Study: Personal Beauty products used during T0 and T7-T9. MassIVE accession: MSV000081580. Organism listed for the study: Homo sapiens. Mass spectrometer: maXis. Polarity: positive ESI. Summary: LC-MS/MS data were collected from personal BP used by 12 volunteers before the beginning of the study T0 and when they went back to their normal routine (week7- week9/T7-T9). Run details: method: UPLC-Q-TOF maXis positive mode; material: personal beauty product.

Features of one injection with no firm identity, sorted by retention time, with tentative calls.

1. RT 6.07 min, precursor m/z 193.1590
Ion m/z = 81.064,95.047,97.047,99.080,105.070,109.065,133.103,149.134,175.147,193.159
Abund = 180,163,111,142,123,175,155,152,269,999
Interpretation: Ion formula C13H21O+; adduct and structure open.

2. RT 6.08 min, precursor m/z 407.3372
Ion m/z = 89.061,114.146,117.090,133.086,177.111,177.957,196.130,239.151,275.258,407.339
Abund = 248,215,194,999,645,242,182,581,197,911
label = -,-,C6H13O2+,-,-,-,-,C10H23O6+,C16H35O3+,-
Interpretation: Tentatively Laureth-5, CCCCCCCCCCCCOCCOCCOCCOCCOCCO or a related isomer (C22H46O6, [M+H]+). Likely class: Organooxygen compounds.
Chance of each structure for C22H46O6 [M+H]+: Laureth-5, CCCCCCCCCCCCOCCOCCOCCOCCOCCO 40%; CCCCCCCC(C)CCCOCCOCCOCCOCCOCCO 13%; CCCCCCC(C)CCCCOCCOCCOCCOCCOCCO 5%; none of these 42%

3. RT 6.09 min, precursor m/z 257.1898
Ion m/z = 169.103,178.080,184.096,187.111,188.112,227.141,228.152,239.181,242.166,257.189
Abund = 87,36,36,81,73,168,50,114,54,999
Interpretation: Ion formula C18H25O+; adduct and structure open.

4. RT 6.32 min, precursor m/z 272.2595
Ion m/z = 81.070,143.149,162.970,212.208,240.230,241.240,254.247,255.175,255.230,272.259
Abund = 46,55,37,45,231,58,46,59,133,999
label = C6H9+,-,-,-,C15H30NO+ (loss of CH4O),-,C16H32NO+ (loss of H2O),-,C16H31O2+ (loss of NH3),precursor
Interpretation: C16H34NO2+; most likely C16H33NO2 as [M+H]+. No structure assigned.
Chance of each structure for C16H33NO2 [M+H]+: Myristoyl Ethanolamide, CCCCCCCCCCCCCC(=O)NCCO 7%; none of these 93%

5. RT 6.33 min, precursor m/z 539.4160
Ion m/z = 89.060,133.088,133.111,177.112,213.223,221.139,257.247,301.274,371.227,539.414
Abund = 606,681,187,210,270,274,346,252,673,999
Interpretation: C28H59O9+; most likely C28H58O9 as [M+H]+. No structure assigned.

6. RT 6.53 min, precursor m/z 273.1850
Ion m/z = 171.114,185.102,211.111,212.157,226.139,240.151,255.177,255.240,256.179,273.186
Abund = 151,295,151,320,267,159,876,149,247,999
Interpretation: C18H25O2+; most likely C18H24O2 as [M+H]+. No structure assigned.

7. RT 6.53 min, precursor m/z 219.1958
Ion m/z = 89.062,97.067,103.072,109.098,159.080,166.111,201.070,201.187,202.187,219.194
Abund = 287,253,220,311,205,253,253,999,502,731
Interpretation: Best ion formula, uncertain: C12H27O3+. Some main peaks are unassigned, so the spectrum may be mixed.

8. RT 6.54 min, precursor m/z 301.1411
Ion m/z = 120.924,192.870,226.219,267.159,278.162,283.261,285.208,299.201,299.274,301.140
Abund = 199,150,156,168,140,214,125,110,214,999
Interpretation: Ion formula C16H22NaO4+; adduct and structure open. This ion alone may not settle the call. Some main peaks are unassigned, so the spectrum may be mixed.

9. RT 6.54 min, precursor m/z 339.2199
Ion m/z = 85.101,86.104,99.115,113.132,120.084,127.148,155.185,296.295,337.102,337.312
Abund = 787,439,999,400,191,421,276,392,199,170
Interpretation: Small ions: 127.148 C9H19+, 113.132 C8H17+, 99.115 C7H15+, 85.101 C6H13+. No confident formula. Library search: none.

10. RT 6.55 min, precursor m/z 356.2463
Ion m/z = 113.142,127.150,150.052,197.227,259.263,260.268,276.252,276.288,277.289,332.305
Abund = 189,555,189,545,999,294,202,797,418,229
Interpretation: Losses from the precursor: SO3 to 276.288. No confident formula. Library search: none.

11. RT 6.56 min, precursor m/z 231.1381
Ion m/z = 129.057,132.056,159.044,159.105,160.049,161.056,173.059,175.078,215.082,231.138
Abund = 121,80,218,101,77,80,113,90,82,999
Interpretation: Best ion formula, uncertain: C15H19O2+.

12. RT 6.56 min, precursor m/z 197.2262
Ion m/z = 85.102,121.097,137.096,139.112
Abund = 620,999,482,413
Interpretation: Best ion formula, uncertain: C14H29+. Some main peaks are unassigned, so the spectrum may be mixed.

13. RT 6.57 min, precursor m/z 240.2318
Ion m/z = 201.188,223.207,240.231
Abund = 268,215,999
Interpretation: Best ion formula, uncertain: C15H30NO+. This ion alone may not settle the call.

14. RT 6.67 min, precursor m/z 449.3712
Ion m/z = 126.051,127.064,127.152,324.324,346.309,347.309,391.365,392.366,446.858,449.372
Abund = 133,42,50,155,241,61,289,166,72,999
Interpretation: Best ion formula, uncertain: C25H50N2NaO3+. A better scan would help confirm this.

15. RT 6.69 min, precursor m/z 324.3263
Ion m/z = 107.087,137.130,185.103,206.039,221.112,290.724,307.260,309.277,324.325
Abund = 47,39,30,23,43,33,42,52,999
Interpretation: Best ion formula, uncertain: C21H42NO+. A better scan would help confirm this.

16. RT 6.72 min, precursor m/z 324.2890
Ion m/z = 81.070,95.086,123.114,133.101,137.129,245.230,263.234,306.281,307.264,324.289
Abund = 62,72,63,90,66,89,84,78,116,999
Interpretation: Ion formula C20H38NO2+; adduct and structure open.

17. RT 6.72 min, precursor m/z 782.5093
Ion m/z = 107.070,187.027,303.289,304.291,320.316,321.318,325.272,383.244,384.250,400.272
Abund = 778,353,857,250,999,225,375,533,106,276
label = C4H11O3+,C4H11O6S+,C18H39O3+,-,-,-,C20H37O3+,-,-,-
Interpretation: C36H80NO12S2+; most likely C18H38O6S as [2M+NH4]+. No structure assigned. This ion alone may not settle the call.

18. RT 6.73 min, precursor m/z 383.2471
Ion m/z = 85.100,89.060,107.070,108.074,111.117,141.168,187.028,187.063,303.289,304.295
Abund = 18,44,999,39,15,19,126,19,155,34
label = -,C4H9O2+,C4H11O3+,-,-,-,C4H11O6S+,-,C18H39O3+ (loss of SO3),-
Interpretation: [M+H]+ of C18H38O6S; probably 2-(2-tetradecoxyethoxy)ethyl hydrogen sulfate, CCCCCCCCCCCCCCOCCOCCOS(=O)(=O)O or a near isomer. Likely class: Organic sulfuric acids and derivatives.
Chance of each structure for C18H38O6S [M+H]+: 2-(2-tetradecoxyethoxy)ethyl hydrogen sulfate, CCCCCCCCCCCCCCOCCOCCOS(=O)(=O)O 75%; none of these 25%

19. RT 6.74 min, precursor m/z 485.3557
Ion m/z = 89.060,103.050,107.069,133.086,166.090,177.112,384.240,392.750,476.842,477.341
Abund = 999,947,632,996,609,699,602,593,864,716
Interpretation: Small ions: 107.069 C4H11O3+, 89.060 C4H9O2+. Possible markers: 89.060 (polyethylene glycol unit). No confident formula. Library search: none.

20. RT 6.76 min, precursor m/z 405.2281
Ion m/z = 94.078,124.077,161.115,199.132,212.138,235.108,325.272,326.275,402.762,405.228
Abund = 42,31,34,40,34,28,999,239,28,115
label = -,-,-,-,-,-,C18H38NaO3+ (loss of SO3),-,-,precursor
Interpretation: Best ion formula, uncertain: C18H38NaO6S+.
Chance of each structure for C18H38O6S [M+Na]+: 2-(2-tetradecoxyethoxy)ethyl hydrogen sulfate, CCCCCCCCCCCCCCOCCOCCOS(=O)(=O)O 29%; none of these 71%

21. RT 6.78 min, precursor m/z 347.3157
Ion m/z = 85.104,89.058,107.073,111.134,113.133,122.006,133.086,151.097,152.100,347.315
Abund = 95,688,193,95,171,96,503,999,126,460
label = -,-,-,-,C8H17+,-,-,C6H15O4+,-,precursor
Interpretation: Tentatively 2-[2-(2-tetradecoxyethoxy)ethoxy]ethanol, CCCCCCCCCCCCCCOCCOCCOCCO or a related isomer (C20H42O4, [M+H]+). Likely class: Organooxygen compounds.
Chance of each structure for C20H42O4 [M+H]+: 2-[2-(2-tetradecoxyethoxy)ethoxy]ethanol, CCCCCCCCCCCCCCOCCOCCOCCO 69%; none of these 31%

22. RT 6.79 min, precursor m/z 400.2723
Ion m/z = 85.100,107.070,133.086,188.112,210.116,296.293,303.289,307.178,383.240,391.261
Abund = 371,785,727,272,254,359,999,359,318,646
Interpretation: Best ion formula, uncertain: C18H42NO6S+. A better scan would help confirm this.

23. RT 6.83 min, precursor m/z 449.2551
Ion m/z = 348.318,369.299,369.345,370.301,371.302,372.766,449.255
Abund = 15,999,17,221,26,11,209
label = -,C20H42NaO4+ (loss of SO3),-,-,-,-,precursor
Interpretation: [M+Na]+ of C20H42O7S; probably 2-[2-(2-tetradecoxyethoxy)ethoxy]ethyl hydrogen sulfate, CCCCCCCCCCCCCCOCCOCCOCCOS(=O)(=O)O or a near isomer. Likely class: Organic sulfuric acids and derivatives.
Chance of each structure for C20H42O7S [M+Na]+: 2-[2-(2-tetradecoxyethoxy)ethoxy]ethyl hydrogen sulfate, CCCCCCCCCCCCCCOCCOCCOCCOS(=O)(=O)O 79%; none of these 21%

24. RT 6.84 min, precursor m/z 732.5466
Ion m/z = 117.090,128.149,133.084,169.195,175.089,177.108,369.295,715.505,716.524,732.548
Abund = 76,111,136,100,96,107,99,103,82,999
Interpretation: Best ion formula, uncertain: C36H78NO13+. A better scan would help confirm this.

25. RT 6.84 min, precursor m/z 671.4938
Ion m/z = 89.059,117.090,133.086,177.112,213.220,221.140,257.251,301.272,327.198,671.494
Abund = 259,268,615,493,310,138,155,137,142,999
label = C4H9O2+,C6H13O2+,C6H13O3+,C8H17O4+,C14H29O+,-,-,C18H37O3+,C21H27O3+,precursor
Interpretation: Tentatively CCCCCCCCCCCCOCCOCCOCCOCCOCCOCCOCCOCCOCCOCCOCCO or a related isomer (C34H70O12, [M+H]+). Likely class: Organooxygen compounds.
Chance of each structure for C34H70O12 [M+H]+: CCCCCCCCCCCCOCCOCCOCCOCCOCCOCCOCCOCCOCCOCCOCCO 51%; CCCCCCCCCOCCOCCOCCOCCOCCOCCOCCOCCOCCOCCOCCOCCC 7%; none of these 42%

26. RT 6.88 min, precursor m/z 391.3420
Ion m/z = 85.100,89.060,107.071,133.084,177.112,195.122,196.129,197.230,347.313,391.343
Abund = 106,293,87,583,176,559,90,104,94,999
label = C6H13+,-,C4H11O3+,-,-,C8H19O5+,-,-,C20H43O4+ (loss of C2H4O),precursor
Interpretation: Tentatively 2-[2-[2-(2-tetradecoxyethoxy)ethoxy]ethoxy]ethanol, CCCCCCCCCCCCCCOCCOCCOCCOCCO or a related isomer (C22H46O5, [M+H]+). Likely class: Organooxygen compounds.
Chance of each structure for C22H46O5 [M+H]+: 2-[2-[2-(2-tetradecoxyethoxy)ethoxy]ethoxy]ethanol, CCCCCCCCCCCCCCOCCOCCOCCOCCO 48%; none of these 52%

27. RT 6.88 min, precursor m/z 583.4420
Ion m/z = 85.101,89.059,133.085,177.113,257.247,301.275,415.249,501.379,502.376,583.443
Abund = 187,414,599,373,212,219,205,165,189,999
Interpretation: Tentatively Polidocanol, CCCCCCCCCCCCOCCOCCOCCOCCOCCOCCOCCOCCOCCO or a related isomer (C30H62O10, [M+H]+).

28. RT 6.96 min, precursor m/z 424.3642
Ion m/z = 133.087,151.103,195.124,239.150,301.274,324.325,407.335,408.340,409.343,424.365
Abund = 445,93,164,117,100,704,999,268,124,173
label = -,-,C8H19O5+,C10H23O6+,-,C21H42NO+,C22H47O6+ (loss of NH3),-,-,precursor
Interpretation: Best ion formula, uncertain: C22H50NO6+.

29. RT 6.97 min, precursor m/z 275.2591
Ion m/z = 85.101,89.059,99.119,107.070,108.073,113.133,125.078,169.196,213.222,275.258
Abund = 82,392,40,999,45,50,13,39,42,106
label = C6H13+,-,-,C4H11O3+,-,C8H17+,-,-,C14H29O+ (loss of C2H6O2),precursor
Interpretation: Tentatively 2-(2-dodecoxyethoxy)ethanol, CCCCCCCCCCCCOCCOCCO or a related isomer (C16H34O3, [M+H]+). Likely class: Organooxygen compounds.
Chance of each structure for C16H34O3 [M+H]+: 2-(2-dodecoxyethoxy)ethanol, CCCCCCCCCCCCOCCOCCO 43%; none of these 57%

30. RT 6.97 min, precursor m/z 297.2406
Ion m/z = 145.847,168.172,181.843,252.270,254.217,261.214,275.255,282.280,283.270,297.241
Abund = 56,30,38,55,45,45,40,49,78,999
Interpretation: Ion formula C16H34NaO3+; adduct and structure open. This ion alone may not settle the call.

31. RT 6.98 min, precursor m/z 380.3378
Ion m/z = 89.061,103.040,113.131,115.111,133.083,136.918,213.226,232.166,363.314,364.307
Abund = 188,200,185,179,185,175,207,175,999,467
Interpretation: Best ion formula, uncertain: C20H46NO5+.

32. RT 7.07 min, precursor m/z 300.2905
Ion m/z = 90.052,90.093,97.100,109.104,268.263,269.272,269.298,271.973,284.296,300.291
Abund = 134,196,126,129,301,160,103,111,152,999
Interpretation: Best ion formula, uncertain: C18H38NO2+.

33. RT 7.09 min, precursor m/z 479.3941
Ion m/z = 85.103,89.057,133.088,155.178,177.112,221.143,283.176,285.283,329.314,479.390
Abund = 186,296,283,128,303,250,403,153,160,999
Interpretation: Best ion formula, uncertain: C26H55O7+.

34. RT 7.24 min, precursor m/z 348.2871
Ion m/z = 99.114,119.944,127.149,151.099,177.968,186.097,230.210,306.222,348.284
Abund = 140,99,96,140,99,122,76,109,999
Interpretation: Ion formula C20H39NNaO2+; adduct and structure open. This ion alone may not settle the call.
